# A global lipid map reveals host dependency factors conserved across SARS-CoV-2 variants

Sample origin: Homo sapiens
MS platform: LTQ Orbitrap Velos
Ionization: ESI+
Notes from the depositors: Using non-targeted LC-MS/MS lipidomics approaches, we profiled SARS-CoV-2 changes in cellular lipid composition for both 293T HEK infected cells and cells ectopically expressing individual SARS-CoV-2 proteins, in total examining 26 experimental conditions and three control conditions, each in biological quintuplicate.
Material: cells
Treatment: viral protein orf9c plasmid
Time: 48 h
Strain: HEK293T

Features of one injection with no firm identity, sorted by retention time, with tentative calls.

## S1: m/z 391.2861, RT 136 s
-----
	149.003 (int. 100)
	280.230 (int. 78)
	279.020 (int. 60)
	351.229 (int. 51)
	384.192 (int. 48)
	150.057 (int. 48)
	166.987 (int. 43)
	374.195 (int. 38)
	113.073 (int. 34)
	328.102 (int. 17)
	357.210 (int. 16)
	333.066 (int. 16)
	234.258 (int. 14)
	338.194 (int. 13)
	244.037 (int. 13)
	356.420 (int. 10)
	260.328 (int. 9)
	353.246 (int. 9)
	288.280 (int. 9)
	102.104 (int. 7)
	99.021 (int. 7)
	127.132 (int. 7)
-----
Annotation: Ion formula probably C24H39O4+. A better scan would help confirm this. Some main peaks are unassigned, so the spectrum may be mixed.

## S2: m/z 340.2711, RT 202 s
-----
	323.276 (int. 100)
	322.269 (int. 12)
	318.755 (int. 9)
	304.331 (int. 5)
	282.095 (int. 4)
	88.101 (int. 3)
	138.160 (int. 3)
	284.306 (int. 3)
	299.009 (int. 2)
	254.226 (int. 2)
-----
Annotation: Ion formula probably C16H38NO6+. A better scan would help confirm this. Some main peaks are unassigned, so the spectrum may be mixed.

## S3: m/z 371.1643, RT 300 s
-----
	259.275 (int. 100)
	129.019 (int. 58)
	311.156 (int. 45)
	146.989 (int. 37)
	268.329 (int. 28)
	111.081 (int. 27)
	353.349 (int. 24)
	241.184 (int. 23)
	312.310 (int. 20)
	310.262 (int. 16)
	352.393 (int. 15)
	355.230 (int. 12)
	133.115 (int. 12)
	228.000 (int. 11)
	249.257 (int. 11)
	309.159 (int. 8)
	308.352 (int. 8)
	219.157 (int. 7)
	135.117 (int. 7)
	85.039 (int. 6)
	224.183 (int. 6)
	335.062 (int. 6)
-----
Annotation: By mass alone: 135.117 C10H15+, 129.019 C5H5O4+, 111.081 C7H11O+.

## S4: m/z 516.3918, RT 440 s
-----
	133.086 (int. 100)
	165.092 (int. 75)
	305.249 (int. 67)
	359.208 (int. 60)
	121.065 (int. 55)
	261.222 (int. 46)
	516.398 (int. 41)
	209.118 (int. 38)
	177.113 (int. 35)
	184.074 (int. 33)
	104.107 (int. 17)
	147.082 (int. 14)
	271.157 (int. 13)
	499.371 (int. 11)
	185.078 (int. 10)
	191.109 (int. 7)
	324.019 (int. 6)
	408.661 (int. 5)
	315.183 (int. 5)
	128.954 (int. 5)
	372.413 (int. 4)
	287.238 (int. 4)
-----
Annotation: Formula candidates: C28H54NO7+ 0.52. If C28H54NO7+: peaks explained: 359.208 C18H31O7+, 261.222 C18H29O+, 209.118 C12H17O3+, 165.092 C10H13O2+, 147.082 C10H11O+, 121.065 C8H9O+, 104.107 C5H14NO+.

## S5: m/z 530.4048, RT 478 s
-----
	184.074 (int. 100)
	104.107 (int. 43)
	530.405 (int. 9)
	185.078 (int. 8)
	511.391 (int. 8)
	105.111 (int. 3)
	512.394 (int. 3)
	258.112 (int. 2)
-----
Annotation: Formula candidates: C27H57NNaO7+ 0.66. The first would be C27H57NO7 as [M+Na]+. By mass alone: 104.107 C5H14NO+.

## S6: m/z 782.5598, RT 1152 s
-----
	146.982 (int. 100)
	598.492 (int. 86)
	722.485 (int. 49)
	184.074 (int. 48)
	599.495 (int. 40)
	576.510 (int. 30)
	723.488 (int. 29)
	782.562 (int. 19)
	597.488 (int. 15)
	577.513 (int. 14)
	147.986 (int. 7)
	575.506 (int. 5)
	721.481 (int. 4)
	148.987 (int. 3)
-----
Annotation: A weak lead: PC O-34:3;O, C42H80NO8P, [M+Na]+. The selected precursor is its M+2 isotope peak.

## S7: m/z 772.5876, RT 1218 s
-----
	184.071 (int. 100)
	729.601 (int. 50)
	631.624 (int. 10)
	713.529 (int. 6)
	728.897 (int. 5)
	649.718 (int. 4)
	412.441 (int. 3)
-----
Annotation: Ion formula probably C43H83NO8P+.

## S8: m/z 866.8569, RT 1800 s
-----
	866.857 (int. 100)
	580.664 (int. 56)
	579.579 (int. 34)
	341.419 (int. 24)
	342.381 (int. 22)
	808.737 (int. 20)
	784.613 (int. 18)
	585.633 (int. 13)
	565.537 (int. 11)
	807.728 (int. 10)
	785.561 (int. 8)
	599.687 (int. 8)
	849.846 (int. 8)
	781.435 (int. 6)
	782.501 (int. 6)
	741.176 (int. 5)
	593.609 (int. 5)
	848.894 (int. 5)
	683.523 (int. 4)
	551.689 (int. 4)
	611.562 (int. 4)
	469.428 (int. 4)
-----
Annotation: Ion formula probably C55H112NO5+. A better scan would help confirm this.
